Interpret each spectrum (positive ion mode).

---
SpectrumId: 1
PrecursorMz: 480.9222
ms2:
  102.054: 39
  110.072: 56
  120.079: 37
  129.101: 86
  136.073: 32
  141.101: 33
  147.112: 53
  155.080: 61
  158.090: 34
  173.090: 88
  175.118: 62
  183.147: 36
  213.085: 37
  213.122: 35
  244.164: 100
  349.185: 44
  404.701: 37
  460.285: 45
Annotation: Low-mass fragments fit 102.054 C4H8NO2+. Retention time: 3.1 min.

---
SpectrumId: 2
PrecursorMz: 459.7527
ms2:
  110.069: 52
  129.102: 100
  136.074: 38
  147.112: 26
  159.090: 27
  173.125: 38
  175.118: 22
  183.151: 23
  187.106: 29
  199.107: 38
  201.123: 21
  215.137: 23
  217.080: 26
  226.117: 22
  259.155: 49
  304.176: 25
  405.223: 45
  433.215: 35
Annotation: No confident match or formula. Retention time: 3.2 min.

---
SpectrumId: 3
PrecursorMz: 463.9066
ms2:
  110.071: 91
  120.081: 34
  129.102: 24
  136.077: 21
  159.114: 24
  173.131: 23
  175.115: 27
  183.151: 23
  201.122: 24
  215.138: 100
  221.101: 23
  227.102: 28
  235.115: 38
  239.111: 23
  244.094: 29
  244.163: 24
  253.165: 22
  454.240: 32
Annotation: Not annotated. Retention time: 3.2 min.

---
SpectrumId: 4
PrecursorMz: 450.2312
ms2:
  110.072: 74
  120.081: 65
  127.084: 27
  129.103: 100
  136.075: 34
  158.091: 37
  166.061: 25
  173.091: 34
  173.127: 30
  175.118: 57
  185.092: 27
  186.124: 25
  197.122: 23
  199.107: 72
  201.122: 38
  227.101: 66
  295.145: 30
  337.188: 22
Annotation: Not annotated. Retention time: 3.3 min.

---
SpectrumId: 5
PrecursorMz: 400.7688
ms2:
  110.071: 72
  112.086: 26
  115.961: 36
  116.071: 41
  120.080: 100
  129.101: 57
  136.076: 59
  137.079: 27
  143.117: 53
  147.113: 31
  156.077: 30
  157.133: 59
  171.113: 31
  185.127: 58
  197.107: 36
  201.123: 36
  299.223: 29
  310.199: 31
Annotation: Low-mass fragments fit 116.071 C5H10NO2+. Retention time: 3.4 min.

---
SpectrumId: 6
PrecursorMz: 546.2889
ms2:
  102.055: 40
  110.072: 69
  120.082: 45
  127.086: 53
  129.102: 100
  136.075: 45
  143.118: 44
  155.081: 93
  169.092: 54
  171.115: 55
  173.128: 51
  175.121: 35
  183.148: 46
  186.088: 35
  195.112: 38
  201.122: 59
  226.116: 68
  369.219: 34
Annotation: Low-mass fragments fit 143.118 C7H15N2O+, 102.055 C4H8NO2+. Retention time: 3.5 min.

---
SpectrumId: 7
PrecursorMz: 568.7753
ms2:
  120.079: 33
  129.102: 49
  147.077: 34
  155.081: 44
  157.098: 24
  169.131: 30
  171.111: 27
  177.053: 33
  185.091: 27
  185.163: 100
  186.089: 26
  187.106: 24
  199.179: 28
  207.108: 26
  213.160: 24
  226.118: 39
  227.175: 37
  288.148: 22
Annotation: No annotation. Retention time: 3.5 min.

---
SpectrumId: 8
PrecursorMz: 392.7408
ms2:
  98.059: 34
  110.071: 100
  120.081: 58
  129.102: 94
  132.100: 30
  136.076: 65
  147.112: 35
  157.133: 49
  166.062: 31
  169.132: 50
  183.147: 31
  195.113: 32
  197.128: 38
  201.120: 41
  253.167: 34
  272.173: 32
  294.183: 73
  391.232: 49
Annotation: Unassigned. Retention time: 3.6 min.

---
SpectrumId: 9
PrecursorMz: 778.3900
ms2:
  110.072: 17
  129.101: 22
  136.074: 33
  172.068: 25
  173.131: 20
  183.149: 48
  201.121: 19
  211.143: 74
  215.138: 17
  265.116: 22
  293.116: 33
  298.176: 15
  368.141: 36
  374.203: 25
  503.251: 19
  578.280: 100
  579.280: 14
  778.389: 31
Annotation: C36H56N7O12+; most likely C36H55N7O12 as [M+H]+. No structure assigned. A better scan would help confirm this. Retention time: 3.6 min.

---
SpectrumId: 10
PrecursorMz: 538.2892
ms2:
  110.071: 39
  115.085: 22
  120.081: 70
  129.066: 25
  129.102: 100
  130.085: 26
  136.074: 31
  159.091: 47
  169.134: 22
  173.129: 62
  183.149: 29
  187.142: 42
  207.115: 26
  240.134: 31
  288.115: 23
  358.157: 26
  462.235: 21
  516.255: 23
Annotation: Low-mass fragments fit 169.134 C9H17N2O+, 115.085 C5H11N2O+. Retention time: 3.6 min.

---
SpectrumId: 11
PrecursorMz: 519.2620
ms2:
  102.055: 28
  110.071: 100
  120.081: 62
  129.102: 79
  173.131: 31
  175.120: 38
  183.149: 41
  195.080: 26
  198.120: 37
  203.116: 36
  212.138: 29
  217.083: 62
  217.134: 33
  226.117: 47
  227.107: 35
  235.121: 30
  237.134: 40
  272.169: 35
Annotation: Low-mass fragments fit 102.055 C4H8NO2+. Retention time: 3.7 min.

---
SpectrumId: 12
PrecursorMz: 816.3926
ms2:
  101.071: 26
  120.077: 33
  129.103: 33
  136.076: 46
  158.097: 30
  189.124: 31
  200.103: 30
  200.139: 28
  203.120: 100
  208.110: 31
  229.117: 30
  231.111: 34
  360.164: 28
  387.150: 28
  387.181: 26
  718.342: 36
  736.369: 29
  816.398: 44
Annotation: Low-mass fragments fit 158.097 C11H12N+, 101.071 C4H9N2O+. Retention time: 3.7 min.

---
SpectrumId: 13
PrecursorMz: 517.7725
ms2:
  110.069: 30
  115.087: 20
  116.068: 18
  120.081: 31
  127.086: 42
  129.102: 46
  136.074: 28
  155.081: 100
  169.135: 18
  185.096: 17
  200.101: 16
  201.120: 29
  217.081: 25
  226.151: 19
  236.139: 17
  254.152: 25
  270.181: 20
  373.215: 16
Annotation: Low-mass fragments fit 115.087 C5H11N2O+. Retention time: 3.8 min.

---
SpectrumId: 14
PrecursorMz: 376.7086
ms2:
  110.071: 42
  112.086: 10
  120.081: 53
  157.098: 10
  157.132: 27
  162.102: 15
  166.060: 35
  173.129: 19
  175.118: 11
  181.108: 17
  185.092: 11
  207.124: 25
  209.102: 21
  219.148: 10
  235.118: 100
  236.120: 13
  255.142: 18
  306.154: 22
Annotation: Not annotated. Retention time: 3.8 min.

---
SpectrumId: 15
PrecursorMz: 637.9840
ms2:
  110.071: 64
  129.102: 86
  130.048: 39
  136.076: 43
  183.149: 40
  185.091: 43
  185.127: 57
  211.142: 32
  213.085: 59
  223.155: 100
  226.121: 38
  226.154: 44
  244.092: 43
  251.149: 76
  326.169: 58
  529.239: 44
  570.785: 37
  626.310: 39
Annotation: Not annotated. Retention time: 3.8 min.

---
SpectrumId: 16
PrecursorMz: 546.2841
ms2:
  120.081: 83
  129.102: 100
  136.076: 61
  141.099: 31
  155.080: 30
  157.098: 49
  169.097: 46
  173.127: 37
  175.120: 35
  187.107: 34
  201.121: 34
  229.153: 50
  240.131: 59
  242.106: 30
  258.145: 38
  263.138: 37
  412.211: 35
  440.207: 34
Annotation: Unknown. Retention time: 3.9 min.

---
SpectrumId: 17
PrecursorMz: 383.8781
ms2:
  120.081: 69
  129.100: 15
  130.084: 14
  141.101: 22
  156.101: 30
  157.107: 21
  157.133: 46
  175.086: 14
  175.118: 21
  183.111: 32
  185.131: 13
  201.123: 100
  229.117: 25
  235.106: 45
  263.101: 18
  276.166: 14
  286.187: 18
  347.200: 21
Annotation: No confident match or formula. Retention time: 3.9 min.

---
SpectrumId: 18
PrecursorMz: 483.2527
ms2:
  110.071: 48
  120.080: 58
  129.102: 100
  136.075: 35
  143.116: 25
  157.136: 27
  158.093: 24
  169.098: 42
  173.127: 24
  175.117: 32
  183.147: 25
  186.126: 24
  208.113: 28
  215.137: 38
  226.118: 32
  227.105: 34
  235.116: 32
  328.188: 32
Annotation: Unknown. Retention time: 3.9 min.

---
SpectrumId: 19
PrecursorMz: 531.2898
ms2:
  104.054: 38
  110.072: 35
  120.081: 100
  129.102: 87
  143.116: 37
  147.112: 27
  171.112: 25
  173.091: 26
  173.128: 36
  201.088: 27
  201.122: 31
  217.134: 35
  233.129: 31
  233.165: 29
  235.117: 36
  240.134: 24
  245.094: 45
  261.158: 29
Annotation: Unassigned. Retention time: 3.9 min.

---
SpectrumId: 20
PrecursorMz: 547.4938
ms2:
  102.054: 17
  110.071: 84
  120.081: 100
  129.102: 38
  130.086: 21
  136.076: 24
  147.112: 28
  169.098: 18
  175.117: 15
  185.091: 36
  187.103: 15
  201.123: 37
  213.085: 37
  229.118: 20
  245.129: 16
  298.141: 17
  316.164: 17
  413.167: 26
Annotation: Low-mass fragments fit 102.054 C4H8NO2+. Retention time: 4.0 min.

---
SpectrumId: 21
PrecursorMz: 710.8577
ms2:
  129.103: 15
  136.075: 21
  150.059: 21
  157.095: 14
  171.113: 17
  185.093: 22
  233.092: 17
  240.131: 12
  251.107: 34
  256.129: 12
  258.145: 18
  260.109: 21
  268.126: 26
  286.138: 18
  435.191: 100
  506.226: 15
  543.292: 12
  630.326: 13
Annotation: No annotation. Retention time: 4.0 min.

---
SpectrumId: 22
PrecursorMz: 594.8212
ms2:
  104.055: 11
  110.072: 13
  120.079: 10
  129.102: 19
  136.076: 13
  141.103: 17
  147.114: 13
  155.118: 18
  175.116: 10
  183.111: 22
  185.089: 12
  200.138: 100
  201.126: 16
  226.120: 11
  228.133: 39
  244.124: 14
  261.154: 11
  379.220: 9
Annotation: Low-mass fragments fit 155.118 C8H15N2O+. Retention time: 4.0 min.

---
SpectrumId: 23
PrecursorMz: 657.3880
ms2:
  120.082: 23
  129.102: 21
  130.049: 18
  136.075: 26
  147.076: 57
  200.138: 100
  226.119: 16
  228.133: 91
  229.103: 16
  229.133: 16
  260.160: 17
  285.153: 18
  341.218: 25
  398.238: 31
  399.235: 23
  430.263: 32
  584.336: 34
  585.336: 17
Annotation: Unassigned. Retention time: 4.1 min.

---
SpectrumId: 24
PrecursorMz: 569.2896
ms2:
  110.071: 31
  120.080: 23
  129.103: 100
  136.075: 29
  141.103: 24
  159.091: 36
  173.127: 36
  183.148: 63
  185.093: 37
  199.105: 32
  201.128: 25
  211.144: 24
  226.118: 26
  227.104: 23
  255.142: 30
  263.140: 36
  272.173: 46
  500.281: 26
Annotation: Low-mass fragments fit 141.103 C7H13N2O+. Retention time: 4.1 min.

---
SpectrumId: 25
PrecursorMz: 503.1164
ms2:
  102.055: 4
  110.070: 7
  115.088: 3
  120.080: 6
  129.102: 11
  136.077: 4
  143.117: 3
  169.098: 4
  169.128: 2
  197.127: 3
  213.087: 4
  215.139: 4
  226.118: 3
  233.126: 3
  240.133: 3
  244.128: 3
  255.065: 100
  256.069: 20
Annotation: Tentative formulas, best first: C18H24N4O11P+, score 0.13. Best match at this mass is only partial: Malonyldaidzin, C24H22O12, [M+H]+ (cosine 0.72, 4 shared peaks). Retention time: 4.1 min.

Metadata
Organism: Mus musculus
Acquired on: maXis
Preparation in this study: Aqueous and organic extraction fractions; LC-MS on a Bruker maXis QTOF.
Extract: aqueous
Study: Mouse dataset
